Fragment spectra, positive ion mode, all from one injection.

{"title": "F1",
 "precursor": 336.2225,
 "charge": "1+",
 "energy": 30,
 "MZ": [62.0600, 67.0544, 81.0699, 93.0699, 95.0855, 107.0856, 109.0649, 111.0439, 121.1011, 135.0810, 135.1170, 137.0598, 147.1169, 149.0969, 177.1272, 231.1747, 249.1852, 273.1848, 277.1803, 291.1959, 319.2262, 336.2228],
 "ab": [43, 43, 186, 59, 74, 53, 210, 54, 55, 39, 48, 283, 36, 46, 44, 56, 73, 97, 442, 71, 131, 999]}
Ion formula probably C18H32NaO4+. The selected precursor is its M+1 isotope peak. RT 4.2 min.

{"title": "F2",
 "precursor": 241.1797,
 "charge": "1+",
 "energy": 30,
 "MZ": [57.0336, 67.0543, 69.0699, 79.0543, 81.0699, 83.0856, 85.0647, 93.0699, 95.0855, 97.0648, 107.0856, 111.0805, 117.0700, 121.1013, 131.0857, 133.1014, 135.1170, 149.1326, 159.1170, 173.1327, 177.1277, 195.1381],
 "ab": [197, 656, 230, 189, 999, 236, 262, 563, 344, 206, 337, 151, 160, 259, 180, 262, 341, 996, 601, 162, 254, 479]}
Tentatively the lipid FA 12:2;O ethyl ester (C14H24O3, [M+H]+). RT 4.2 min.
Peak formulas, by exact mass: 57.0336: C3H5O+; 67.0543: C5H7+; 69.0699: C5H9+; 79.0543: C6H7+; 81.0699: C6H9+; 83.0856: C6H11+; 85.0647: C5H9O+; 93.0699: C7H9+; 95.0855: C7H11+; 97.0648: C6H9O+; 107.0856: C8H11+; 111.0805: C7H11O+; 117.0700: C9H9+; 121.1013: C9H13+; 131.0857: C10H11+; 135.1170: C10H15+; 149.1326: C11H17+; 159.1170: C12H15+; 173.1327: C13H17+; 177.1277: C12H17O+; 195.1381: C12H19O2+

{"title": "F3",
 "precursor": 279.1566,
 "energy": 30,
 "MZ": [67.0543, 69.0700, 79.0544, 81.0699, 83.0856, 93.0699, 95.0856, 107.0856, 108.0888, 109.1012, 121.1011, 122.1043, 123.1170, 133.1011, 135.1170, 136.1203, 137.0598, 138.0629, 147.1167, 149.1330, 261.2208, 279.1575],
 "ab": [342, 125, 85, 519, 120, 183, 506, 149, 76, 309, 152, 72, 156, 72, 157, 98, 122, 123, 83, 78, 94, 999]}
Ion formula probably C14H24NaO4+. RT 4.2 min.
Peak formulas, by exact mass: 67.0543: C5H7+; 69.0700: C5H9+; 79.0544: C6H7+; 81.0699: C6H9+; 83.0856: C6H11+; 93.0699: C7H9+; 95.0856: C7H11+; 107.0856: C8H11+; 109.1012: C8H13+; 121.1011: C9H13+; 123.1170: C9H15+; 133.1011: C10H13+; 135.1170: C10H15+; 137.0598: C8H9O2+; 147.1167: C11H15+; 149.1330: C11H17+; 279.1575: C14H24NaO4+ precursor

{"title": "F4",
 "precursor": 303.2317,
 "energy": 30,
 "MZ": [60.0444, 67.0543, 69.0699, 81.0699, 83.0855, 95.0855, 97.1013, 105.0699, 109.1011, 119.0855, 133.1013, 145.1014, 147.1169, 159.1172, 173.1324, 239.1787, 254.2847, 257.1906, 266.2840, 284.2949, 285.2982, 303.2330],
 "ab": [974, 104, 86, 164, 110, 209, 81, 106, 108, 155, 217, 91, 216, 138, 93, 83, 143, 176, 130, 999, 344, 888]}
Ion formula probably C20H31O2+. RT 4.2 min.

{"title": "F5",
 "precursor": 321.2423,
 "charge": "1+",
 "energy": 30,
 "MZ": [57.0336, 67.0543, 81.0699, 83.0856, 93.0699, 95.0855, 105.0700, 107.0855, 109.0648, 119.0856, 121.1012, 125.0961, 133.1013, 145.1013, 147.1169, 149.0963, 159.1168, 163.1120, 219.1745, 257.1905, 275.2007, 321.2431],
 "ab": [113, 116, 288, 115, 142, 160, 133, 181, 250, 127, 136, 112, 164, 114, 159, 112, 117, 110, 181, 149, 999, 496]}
Tentatively the lipid FA 18:4;O ethyl ester (C20H32O3, [M+H]+). RT 4.2 min.
Peak formulas, by exact mass: 57.0336: C3H5O+; 67.0543: C5H7+; 81.0699: C6H9+; 83.0856: C6H11+; 93.0699: C7H9+; 95.0855: C7H11+; 105.0700: C8H9+; 107.0855: C8H11+; 109.0648: C7H9O+; 119.0856: C9H11+; 121.1012: C9H13+; 125.0961: C8H13O+; 133.1013: C10H13+; 145.1013: C11H13+; 147.1169: C11H15+; 149.0963: C10H13O+; 159.1168: C12H15+; 163.1120: C11H15O+; 219.1745: C15H23O+; 257.1905: C18H25O+; 275.2007: C18H27O2+; 321.2431: C20H33O3+ precursor

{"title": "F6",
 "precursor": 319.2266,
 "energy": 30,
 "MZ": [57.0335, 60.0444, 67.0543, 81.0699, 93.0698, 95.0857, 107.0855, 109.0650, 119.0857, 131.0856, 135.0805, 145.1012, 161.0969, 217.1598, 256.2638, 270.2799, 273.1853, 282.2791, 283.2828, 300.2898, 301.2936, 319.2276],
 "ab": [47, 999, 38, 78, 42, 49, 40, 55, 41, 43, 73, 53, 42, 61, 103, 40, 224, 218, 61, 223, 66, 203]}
Ion formula probably C20H31O3+. RT 4.2 min.

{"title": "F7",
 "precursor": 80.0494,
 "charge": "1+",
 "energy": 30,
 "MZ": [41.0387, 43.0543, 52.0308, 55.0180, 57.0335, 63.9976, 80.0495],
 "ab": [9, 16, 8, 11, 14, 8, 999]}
Ion formula probably C5H6N+. RT 4.3 min.

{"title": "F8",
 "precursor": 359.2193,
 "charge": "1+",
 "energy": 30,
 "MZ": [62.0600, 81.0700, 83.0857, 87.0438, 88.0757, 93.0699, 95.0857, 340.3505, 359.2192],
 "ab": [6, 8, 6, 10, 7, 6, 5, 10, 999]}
Ion formula probably C20H32NaO4+. This scan alone may not settle the call. RT 4.3 min.
Peak formulas, by exact mass: 81.0700: C6H9+; 83.0857: C6H11+; 87.0438: C4H7O2+; 93.0699: C7H9+; 95.0857: C7H11+; 359.2192: C20H32NaO4+ precursor

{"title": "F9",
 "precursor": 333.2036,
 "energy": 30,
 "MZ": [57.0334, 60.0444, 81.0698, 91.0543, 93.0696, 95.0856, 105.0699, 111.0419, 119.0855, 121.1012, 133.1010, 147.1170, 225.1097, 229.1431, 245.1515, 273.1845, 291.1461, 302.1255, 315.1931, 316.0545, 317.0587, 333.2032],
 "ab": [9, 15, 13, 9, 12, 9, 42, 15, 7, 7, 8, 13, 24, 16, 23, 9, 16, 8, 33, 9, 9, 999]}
Ion formula probably C18H30NaO4+. This scan alone may not settle the call. RT 4.3 min.
Peak formulas, by exact mass: 57.0334: C3H5O+; 81.0698: C6H9+; 91.0543: C7H7+; 93.0696: C7H9+; 95.0856: C7H11+; 105.0699: C8H9+; 111.0419: C4H8NaO2+; 119.0855: C9H11+; 121.1012: C9H13+; 133.1010: C10H13+; 147.1170: C11H15+; 225.1097: C10H18NaO4+; 229.1431: C12H21O4+; 245.1515: C14H22NaO2+; 273.1845: C18H25O2+; 315.1931: C18H28NaO3+; 333.2032: C18H30NaO4+ precursor

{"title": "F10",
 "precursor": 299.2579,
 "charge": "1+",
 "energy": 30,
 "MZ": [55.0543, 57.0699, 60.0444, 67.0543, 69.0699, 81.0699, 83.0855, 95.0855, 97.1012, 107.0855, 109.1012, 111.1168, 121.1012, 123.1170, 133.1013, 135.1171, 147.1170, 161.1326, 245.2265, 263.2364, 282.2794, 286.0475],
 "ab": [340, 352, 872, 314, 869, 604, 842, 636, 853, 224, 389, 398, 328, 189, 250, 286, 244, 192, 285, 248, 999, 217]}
The ion is C18H35O3+. RT 4.3 min.
Peak formulas, by exact mass: 55.0543: C4H7+; 57.0699: C4H9+; 67.0543: C5H7+; 69.0699: C5H9+; 81.0699: C6H9+; 83.0855: C6H11+; 95.0855: C7H11+; 97.1012: C7H13+; 107.0855: C8H11+; 109.1012: C8H13+; 111.1168: C8H15+; 121.1012: C9H13+; 123.1170: C9H15+; 133.1013: C10H13+; 135.1171: C10H15+; 147.1170: C11H15+; 161.1326: C12H17+; 245.2265: C18H29+; 263.2364: C18H31O+

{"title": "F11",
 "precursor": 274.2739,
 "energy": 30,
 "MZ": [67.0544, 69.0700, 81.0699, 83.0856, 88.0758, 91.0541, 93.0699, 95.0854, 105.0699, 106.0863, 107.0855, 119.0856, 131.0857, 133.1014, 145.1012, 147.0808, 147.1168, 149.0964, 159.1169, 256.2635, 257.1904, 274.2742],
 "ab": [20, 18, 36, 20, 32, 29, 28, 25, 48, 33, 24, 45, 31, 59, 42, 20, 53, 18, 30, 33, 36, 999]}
The ion is C16H36NO2+. RT 4.3 min.

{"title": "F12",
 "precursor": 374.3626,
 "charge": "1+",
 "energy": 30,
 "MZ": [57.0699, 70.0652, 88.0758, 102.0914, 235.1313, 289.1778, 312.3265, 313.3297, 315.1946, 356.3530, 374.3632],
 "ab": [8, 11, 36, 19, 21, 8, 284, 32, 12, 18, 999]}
Tentatively 2-[hexadecyl-[2-(2-hydroxyethoxy)ethyl]amino]ethanol, CCCCCCCCCCCCCCCCN(CCO)CCOCCO or a related isomer (C22H47NO3, [M+H]+). RT 4.3 min.
Peak formulas, by exact mass: 88.0758: C4H10NO+; 102.0914: C5H12NO+; 312.3265: C20H42NO+; 356.3530: C22H46NO2+; 374.3632: C22H48NO3+ precursor
Candidates for C22H47NO3 [M+H]+, with the chance of each: 2-[hexadecyl-[2-(2-hydroxyethoxy)ethyl]amino]ethanol, CCCCCCCCCCCCCCCCN(CCO)CCOCCO 0.60; none of these 0.40

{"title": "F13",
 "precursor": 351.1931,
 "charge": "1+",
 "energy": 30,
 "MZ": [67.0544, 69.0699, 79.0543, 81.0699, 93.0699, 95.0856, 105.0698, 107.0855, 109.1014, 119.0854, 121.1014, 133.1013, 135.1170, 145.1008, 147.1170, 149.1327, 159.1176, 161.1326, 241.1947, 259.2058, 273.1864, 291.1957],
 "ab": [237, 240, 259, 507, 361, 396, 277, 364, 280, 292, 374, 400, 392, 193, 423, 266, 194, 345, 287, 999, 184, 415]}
Ion formula probably C18H32KO4+. This ion alone may not settle the call. RT 4.3 min.
Peak formulas, by exact mass: 67.0544: C5H7+; 69.0699: C5H9+; 79.0543: C6H7+; 81.0699: C6H9+; 93.0699: C7H9+; 95.0856: C7H11+; 105.0698: C8H9+; 107.0855: C8H11+; 109.1014: C8H13+; 119.0854: C9H11+; 121.1014: C9H13+; 133.1013: C10H13+; 135.1170: C10H15+; 145.1008: C11H13+; 147.1170: C11H15+; 149.1327: C11H17+; 159.1176: C12H15+; 161.1326: C12H17+; 241.1947: C18H25+; 259.2058: C18H27O+

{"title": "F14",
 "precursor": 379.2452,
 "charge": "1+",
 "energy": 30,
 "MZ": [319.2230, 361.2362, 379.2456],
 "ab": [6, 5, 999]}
The ion is C20H36NaO5+. RT 4.3 min.

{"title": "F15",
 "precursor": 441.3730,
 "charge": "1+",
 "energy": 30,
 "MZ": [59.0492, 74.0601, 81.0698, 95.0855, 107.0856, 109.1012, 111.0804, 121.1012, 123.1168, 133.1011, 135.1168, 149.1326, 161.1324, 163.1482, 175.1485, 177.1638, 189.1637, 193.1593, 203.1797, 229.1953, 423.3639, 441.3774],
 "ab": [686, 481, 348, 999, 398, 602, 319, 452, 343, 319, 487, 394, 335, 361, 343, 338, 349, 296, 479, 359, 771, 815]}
Small ions: 163.1482 C12H19+, 161.1324 C12H17+, 149.1326 C11H17+, 135.1168 C10H15+, 133.1011 C10H13+, 123.1168 C9H15+, 121.1012 C9H13+, 111.0804 C7H11O+, 109.1012 C8H13+, 107.0856 C8H11+, 95.0855 C7H11+, 81.0698 C6H9+, 74.0601 C3H8NO+, 59.0492 C3H7O+. RT 4.3 min.

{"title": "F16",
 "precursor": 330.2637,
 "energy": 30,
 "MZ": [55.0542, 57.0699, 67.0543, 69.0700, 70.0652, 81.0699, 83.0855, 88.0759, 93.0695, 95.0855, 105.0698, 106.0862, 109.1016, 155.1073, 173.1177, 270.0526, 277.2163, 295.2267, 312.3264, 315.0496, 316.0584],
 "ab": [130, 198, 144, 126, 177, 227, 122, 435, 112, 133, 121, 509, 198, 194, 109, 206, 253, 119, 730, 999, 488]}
Ion formula probably C18H36NO4+. RT 4.3 min.
Peak formulas, by exact mass: 55.0542: C4H7+; 57.0699: C4H9+; 67.0543: C5H7+; 69.0700: C5H9+; 81.0699: C6H9+; 83.0855: C6H11+; 93.0695: C7H9+; 95.0855: C7H11+; 105.0698: C8H9+; 109.1016: C8H13+; 155.1073: C9H15O2+; 173.1177: C9H17O3+; 277.2163: C18H29O2+; 295.2267: C18H31O3+

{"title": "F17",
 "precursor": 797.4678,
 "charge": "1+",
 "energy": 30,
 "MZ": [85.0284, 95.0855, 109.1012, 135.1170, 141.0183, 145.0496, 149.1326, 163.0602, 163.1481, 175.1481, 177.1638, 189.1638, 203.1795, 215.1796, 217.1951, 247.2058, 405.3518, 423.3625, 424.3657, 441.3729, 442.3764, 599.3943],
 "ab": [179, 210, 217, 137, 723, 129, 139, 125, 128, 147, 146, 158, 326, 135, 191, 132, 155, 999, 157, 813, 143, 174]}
Tentatively Soyasaponin III, CC1(C)CC(O)C2(C)CCC3(C)C(=CCC4C5(C)CCC(OC6OC(C(=O)O)C(O)C(O)C6OC6OC(CO)C(O)C(O)C6O)C(C)(CO)C5CCC43C)C2C1 or a related isomer (C42H68O14, [M+H]+). RT 4.3 min.
Peak formulas, by exact mass: 85.0284: C4H5O2+; 95.0855: C7H11+; 109.1012: C8H13+; 135.1170: C10H15+; 141.0183: C6H5O4+; 145.0496: C6H9O4+; 149.1326: C11H17+; 163.0602: C6H11O5+; 163.1481: C12H19+; 175.1481: C13H19+; 177.1638: C13H21+; 189.1638: C14H21+; 203.1795: C15H23+; 215.1796: C16H23+; 217.1951: C16H25+; 247.2058: C17H27O+; 405.3518: C30H45+; 423.3625: C30H47O+; 441.3729: C30H49O2+; 599.3943: C36H55O7+
Candidates for C42H68O14 [M+H]+, with the chance of each: Soyasaponin III, CC1(C)CC(O)C2(C)CCC3(C)C(=CCC4C5(C)CCC(OC6OC(C(=O)O)C(O)C(O)C6OC6OC(CO)C(O)C(O)C6O)C(C)(CO)C5CCC43C)C2C1 0.29; none of these 0.71

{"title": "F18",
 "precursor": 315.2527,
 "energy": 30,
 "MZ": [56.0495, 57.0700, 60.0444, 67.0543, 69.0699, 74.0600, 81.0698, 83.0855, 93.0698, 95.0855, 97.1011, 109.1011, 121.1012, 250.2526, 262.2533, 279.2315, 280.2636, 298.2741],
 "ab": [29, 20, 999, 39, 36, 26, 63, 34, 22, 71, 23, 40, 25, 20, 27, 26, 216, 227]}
The ion is C18H35O4+. This ion alone may not settle the call. Some main peaks are unassigned, so the spectrum may be mixed. RT 4.3 min.

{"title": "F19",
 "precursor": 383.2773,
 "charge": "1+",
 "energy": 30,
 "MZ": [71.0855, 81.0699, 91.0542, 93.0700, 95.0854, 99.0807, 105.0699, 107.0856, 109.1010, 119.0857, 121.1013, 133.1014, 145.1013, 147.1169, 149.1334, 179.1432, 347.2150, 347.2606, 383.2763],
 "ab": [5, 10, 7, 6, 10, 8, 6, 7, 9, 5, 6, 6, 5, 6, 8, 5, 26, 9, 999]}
Ion C20H40NaO5+, likely [M+Na]+ of C20H40O5; structure open. This ion alone may not settle the call. RT 4.3 min.
Peak formulas, by exact mass: 71.0855: C5H11+; 81.0699: C6H9+; 91.0542: C7H7+; 93.0700: C7H9+; 95.0854: C7H11+; 99.0807: C6H11O+; 105.0699: C8H9+; 107.0856: C8H11+; 109.1010: C8H13+; 119.0857: C9H11+; 121.1013: C9H13+; 133.1014: C10H13+; 145.1013: C11H13+; 147.1169: C11H15+; 149.1334: C11H17+; 179.1432: C12H19O+; 383.2763: C20H40NaO5+ precursor

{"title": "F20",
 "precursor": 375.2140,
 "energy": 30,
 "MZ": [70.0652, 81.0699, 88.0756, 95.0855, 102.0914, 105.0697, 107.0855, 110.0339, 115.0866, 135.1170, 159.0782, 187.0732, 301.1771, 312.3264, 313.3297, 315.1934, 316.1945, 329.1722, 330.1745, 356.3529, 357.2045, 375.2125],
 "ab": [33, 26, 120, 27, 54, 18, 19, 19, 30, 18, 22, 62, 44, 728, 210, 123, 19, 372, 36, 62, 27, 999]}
Ion formula probably C20H32NaO5+. This scan alone may not settle the call. RT 4.3 min.

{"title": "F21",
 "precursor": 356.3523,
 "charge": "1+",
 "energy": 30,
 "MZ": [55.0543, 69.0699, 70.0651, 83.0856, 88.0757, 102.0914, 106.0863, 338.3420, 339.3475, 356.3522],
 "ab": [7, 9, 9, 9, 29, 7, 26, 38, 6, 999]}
[M+H]+ of C22H45NO2; probably n-oleyldiethanolamine, CCCCCCCCC=CCCCCCCCCN(CCO)CCO or a near isomer. RT 4.4 min.
Peak formulas, by exact mass: 55.0543: C4H7+; 69.0699: C5H9+; 70.0651: C4H8N+; 83.0856: C6H11+; 88.0757: C4H10NO+; 102.0914: C5H12NO+; 106.0863: C4H12NO2+; 338.3420: C22H44NO+; 356.3522: C22H46NO2+ precursor
Candidates for C22H45NO2 [M+H]+, with the chance of each: n-oleyldiethanolamine, CCCCCCCCC=CCCCCCCCCN(CCO)CCO 0.71; none of these 0.29

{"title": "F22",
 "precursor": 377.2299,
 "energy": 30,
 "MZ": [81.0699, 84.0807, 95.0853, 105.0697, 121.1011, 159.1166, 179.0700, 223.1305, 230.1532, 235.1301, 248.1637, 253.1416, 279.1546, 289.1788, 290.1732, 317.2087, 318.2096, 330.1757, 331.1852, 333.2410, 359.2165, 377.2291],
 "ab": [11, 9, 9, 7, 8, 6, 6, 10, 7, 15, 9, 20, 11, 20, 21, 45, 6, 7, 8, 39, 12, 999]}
Losses from the precursor: CO2 to 333.2410, C2H4O2 to 317.2087. Small ions: 159.1166 C12H15+, 121.1011 C9H13+, 105.0697 C8H9+, 95.0853 C7H11+, 84.0807 C5H10N+, 81.0699 C6H9+. Often a marker: 84.0807 (lysine or pipecolate immonium); isomers are possible. RT 4.4 min.

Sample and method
Source: Medicago sativa (alfalfa silage)
Instrument: Thermo Orbitrap Exploris 120
Study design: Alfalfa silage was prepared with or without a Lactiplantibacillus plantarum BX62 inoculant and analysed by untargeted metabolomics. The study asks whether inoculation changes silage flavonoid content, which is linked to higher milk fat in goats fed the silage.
Material: alfalfa silage
Treatment: no inoculation (water spray control)
Method: positive mode
This injection: sample source: CK Silage; factor: No inoculation
Study: Silage-derived flavonoids reprogram rumen microbiota to improve milk fat synthesis via rumen-mammary gland axis
